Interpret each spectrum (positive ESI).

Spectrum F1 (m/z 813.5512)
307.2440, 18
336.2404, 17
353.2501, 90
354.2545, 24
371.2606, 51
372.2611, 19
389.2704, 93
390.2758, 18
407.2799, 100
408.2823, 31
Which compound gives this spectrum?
The ion is C48H77O10+. Elutes at 219 s.

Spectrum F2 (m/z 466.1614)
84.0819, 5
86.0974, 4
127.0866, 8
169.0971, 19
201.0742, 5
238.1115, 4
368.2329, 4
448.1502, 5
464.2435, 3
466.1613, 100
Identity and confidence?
Precursor loses H2O to 448.1502. Low-mass fragments fit 169.0971 C8H13N2O2+, 127.0866 C6H11N2O+. Formula: undetermined. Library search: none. Elutes at 157 s.

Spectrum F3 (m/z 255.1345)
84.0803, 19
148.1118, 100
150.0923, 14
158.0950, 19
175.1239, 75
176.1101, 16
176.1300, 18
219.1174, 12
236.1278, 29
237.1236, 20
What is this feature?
Likely formula C12H18N2O4 ([M+H]+, ion C12H19N2O4+). This scan alone may not settle the call. Elutes at 151 s.
Peaks:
84.0803 C5H10N+
148.1118 C10H14N+
150.0923 C9H12NO+
175.1239 C11H15N2+ (loss of CH4O4)
237.1236 C12H17N2O3+ (loss of H2O)
Possible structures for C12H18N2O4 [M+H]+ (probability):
0.34 pyrraline, NC(CCCCn1c(C=O)ccc1CO)C(=O)O
0.66 other

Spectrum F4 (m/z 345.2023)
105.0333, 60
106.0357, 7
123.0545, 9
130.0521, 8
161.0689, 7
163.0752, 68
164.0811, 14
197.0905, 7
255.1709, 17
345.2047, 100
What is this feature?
Ranked ion formulas (unconfirmed): C16H29N2O6+ (score 0.27, explains 45%). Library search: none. Elutes at 61 s.

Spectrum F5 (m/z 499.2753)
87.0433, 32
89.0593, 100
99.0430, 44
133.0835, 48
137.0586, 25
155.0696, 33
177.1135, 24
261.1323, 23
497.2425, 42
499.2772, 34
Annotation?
Low-mass fragments fit 89.0593 C4H9O2+. Formula: undetermined. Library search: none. Elutes at 167 s.

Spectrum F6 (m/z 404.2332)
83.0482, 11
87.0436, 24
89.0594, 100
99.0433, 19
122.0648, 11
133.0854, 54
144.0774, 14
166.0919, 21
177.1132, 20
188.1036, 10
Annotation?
Low-mass fragments fit 89.0594 C4H9O2+, 87.0436 C4H7O2+. Formula: undetermined. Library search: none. Elutes at 175 s.

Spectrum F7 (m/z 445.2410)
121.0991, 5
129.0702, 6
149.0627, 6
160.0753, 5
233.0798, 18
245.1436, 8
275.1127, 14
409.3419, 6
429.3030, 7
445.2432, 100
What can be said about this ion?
Low-mass fragments fit 160.0753 C10H10NO+, 129.0702 C10H9+. Formula: undetermined. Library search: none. Elutes at 227 s.

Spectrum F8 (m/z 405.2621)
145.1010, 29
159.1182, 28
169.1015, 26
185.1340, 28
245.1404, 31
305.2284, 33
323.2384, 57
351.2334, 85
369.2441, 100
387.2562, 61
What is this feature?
Ion formula probably C22H38NaO5+. Elutes at 208 s.

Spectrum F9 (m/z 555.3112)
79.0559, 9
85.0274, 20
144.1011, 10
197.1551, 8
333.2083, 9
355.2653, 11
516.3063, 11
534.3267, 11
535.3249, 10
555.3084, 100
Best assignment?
Formula: undetermined. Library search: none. Elutes at 230 s.

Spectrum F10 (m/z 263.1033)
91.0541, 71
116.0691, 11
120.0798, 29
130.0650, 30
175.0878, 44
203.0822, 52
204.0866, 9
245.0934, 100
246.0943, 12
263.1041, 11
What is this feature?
Precursor loses H2O to 245.0934, C2H4O2 to 203.0822. Low-mass fragments fit 130.0650 C9H8N+, 91.0541 C7H7+. Formula: undetermined. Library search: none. Elutes at 161 s.

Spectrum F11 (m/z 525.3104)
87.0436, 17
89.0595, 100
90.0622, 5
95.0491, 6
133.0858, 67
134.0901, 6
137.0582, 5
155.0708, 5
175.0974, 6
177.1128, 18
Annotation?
Low-mass fragments fit 155.0708 C8H11O3+, 133.0858 C6H13O3+, 95.0491 C6H7O+, 89.0595 C4H9O2+, 87.0436 C4H7O2+. Formula: undetermined. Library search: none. Elutes at 183 s.

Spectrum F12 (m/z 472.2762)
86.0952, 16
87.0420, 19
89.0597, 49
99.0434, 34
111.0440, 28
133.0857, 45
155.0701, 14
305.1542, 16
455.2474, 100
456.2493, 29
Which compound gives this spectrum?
Likely formula C20H38O11 ([M+NH4]+, ion C20H42NO11+). Elutes at 165 s.
Peaks:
89.0597 C4H9O2+
99.0434 C5H7O2+
111.0440 C6H7O2+
133.0857 C6H13O3+
155.0701 C8H11O3+
455.2474 C20H39O11+ (loss of NH3)
Possible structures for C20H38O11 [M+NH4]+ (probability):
0.06 OCCOCCOCCOCCOC=COC=COCCOCCOCCOCCO (in silico)
0.04 OCCOCCOCCOCCOC1COC2C(OCCOCCOCCO)COC12 (in silico)
0.90 other

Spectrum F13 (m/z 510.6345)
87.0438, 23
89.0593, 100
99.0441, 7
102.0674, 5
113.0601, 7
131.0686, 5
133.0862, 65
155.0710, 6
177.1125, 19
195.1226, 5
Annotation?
Low-mass fragments fit 133.0862 C6H13O3+, 113.0601 C6H9O2+, 99.0441 C5H7O2+, 89.0593 C4H9O2+, 87.0438 C4H7O2+. Formula: undetermined. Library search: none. Elutes at 183 s.

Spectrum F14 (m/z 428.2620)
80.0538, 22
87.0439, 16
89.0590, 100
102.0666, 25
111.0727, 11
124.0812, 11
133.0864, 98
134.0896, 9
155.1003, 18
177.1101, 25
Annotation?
Low-mass fragments fit 133.0864 C6H13O3+, 102.0666 C3H8N3O+, 87.0439 C4H7O2+. Formula: undetermined. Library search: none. Elutes at 178 s.

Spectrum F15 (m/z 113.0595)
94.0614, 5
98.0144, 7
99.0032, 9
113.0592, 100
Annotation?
Ion formula probably C6H9O2+. Possibly formed in the source. Elutes at 237 s.

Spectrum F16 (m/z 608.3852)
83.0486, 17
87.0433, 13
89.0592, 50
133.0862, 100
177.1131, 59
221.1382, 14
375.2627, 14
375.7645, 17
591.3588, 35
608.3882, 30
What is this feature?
[M+NH4]+ of C26H54O14, probably HO-PEG13-OH, OCCOCCOCCOCCOCCOCCOCCOCCOCCOCCOCCOCCOCCO. Likely class: Organooxygen compounds. Elutes at 172 s.
Peaks:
83.0486 C5H7O+
87.0433 C4H7O2+
89.0592 C4H9O2+ (piece *CCOCCO)
133.0862 C6H13O3+ (piece *CCOCCOCCO)
177.1131 C8H17O4+ (piece *CCOCCOCCOCCO)
221.1382 C10H21O5+ (piece *CCOCCOCCOCCOCCO)
591.3588 C26H55O14+ (loss of NH3)
608.3882 C26H58NO14+ precursor
Possible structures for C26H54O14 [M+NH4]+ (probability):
0.81 HO-PEG13-OH, OCCOCCOCCOCCOCCOCCOCCOCCOCCOCCOCCOCCOCCO
0.19 other

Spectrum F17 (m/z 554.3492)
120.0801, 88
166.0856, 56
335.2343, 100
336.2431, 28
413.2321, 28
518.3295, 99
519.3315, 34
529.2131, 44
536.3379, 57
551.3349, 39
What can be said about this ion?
Ion formula probably C33H48NO6+. Elutes at 238 s.

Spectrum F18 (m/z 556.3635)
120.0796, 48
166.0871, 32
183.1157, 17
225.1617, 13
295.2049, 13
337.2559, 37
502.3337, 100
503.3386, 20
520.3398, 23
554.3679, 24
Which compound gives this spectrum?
The ion is C33H50NO6+. Elutes at 222 s.

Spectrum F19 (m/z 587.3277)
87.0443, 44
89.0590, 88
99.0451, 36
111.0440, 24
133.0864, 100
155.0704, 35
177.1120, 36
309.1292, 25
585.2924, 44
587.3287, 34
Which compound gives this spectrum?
Ion formula probably C26H51O14+. Elutes at 169 s.
Peaks:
87.0443 C4H7O2+
89.0590 C4H9O2+
111.0440 C6H7O2+
133.0864 C6H13O3+
155.0704 C8H11O3+
177.1120 C8H17O4+
587.3287 C26H51O14+ precursor
Possible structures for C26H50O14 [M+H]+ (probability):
0.08 OCCOCCOCCOCCOCCOC1COC2C(OCCOCCOCCOCCOCCO)COC12 (in silico)
0.05 O=C(CCCCC(=O)OCCOCCOCCOCCOCCO)OCCOCCOCCOCCOCCO (in silico)
0.87 other

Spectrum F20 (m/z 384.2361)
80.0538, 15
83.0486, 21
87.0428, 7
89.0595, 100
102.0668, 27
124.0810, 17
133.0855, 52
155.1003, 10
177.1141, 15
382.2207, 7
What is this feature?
Low-mass fragments fit 133.0855 C6H13O3+, 89.0595 C4H9O2+. Formula: undetermined. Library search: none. Elutes at 176 s.

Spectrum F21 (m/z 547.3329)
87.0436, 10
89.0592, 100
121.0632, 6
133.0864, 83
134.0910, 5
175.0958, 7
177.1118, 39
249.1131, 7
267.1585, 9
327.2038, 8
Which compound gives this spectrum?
[M+H]+ of C24H50O13, probably dodecaethylene glycol, OCCOCCOCCOCCOCCOCCOCCOCCOCCOCCOCCOCCO. Likely class: Organooxygen compounds. Elutes at 170 s.
Peaks:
87.0436 C4H7O2+
89.0592 C4H9O2+ (piece *CCOCCO)
133.0864 C6H13O3+ (piece *CCOCCOCCO)
175.0958 C8H15O4+
177.1118 C8H17O4+ (piece *CCOCCOCCOCCO)
249.1131 C14H17O4+
267.1585 C15H23O4+
Possible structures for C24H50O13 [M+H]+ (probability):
0.79 dodecaethylene glycol, OCCOCCOCCOCCOCCOCCOCCOCCOCCOCCOCCOCCO
0.21 other

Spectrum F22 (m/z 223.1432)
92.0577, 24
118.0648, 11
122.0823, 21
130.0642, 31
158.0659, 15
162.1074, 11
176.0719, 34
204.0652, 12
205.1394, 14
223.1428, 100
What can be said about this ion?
Low-mass fragments fit 118.0648 C8H8N+. Formula: undetermined. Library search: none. Elutes at 160 s.

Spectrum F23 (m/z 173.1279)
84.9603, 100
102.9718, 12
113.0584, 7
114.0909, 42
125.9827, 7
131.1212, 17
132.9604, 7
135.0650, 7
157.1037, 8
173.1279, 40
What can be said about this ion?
Ion formula probably C8H17N2O2+. This scan alone may not settle the call. Some main peaks are unassigned, so the spectrum may be mixed. Elutes at 90 s.

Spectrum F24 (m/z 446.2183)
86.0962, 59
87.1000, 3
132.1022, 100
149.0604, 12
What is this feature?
Low-mass fragments fit 132.1022 C6H14NO2+, 86.0962 C5H12N+. Formula: undetermined. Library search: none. Elutes at 36 s.

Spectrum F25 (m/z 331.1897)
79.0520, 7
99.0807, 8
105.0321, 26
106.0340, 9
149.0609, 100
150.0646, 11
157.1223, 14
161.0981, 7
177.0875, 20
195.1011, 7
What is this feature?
Ion formula probably C18H28NaO4+. This scan alone may not settle the call. Elutes at 225 s.

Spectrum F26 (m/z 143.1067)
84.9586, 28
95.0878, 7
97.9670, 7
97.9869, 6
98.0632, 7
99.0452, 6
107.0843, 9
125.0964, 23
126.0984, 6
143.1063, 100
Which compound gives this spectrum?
Likely formula C8H14O2 ([M+H]+, ion C8H15O2+). Elutes at 228 s.

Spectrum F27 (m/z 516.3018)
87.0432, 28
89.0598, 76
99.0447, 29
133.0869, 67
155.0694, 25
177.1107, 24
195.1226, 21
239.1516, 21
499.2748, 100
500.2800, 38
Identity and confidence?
The ion is C22H46NO12+. This scan alone may not settle the call. Elutes at 166 s.
Peaks:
87.0432 C4H7O2+
89.0598 C4H9O2+
99.0447 C5H7O2+
133.0869 C6H13O3+
155.0694 C8H11O3+
195.1226 C8H19O5+
239.1516 C13H21NO3+•
499.2748 C22H43O12+ (loss of NH3)

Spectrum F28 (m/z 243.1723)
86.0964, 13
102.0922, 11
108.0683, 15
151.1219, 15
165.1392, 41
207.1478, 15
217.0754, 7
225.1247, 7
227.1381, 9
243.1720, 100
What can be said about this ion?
Low-mass fragments fit 165.1392 C10H17N2+. Formula: undetermined. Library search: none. Elutes at 156 s.

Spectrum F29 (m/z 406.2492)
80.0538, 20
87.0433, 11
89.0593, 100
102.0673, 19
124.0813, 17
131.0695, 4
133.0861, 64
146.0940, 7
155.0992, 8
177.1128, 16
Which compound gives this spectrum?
Low-mass fragments fit 133.0861 C6H13O3+, 89.0593 C4H9O2+. Formula: undetermined. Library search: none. Elutes at 176 s.

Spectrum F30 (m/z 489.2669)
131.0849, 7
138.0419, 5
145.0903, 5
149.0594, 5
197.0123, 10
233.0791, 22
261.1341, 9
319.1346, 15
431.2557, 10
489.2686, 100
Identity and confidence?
Formula: undetermined. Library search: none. Elutes at 228 s.

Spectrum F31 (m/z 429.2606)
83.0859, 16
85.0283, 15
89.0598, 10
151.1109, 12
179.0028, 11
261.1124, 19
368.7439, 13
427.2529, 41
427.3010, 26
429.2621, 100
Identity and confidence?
The ion is C24H38NaO5+. This ion alone may not settle the call. Elutes at 220 s.

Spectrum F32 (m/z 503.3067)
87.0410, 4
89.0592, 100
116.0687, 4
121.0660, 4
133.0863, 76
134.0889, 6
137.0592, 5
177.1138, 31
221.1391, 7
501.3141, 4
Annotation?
Ion formula probably C22H47O12+. This spectrum alone may not be enough to confirm it. Elutes at 168 s.
Peaks:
89.0592 C4H9O2+
133.0863 C6H13O3+
137.0592 C8H9O2+
221.1391 C10H21O5+
Possible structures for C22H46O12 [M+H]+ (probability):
0.45 undecaethylene glycol, OCCOCCOCCOCCOCCOCCOCCOCCOCCOCCOCCO
0.55 other

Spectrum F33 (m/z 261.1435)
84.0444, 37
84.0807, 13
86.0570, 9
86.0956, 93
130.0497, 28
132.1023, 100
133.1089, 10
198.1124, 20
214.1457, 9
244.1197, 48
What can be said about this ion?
Low-mass fragments fit 132.1023 C6H14NO2+, 130.0497 C5H8NO3+, 84.0807 C5H10N+, 84.0444 C4H6NO+. Formula: undetermined. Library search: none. Elutes at 155 s.

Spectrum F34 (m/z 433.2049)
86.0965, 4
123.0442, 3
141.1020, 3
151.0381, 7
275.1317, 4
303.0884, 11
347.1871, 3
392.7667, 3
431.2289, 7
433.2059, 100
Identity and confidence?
Low-mass fragments fit 141.1020 C7H13N2O+, 123.0442 C7H7O2+, 86.0965 C5H12N+. Formula: undetermined. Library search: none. Elutes at 163 s.

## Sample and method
Sample origin: Homo sapiens
Instrument: maXis
Sample: material: stool; recent antibiotic use: <1 week; extract: ethanol extraction
Study: CMI - UVA Fecal Metabolomics 10.11.2018
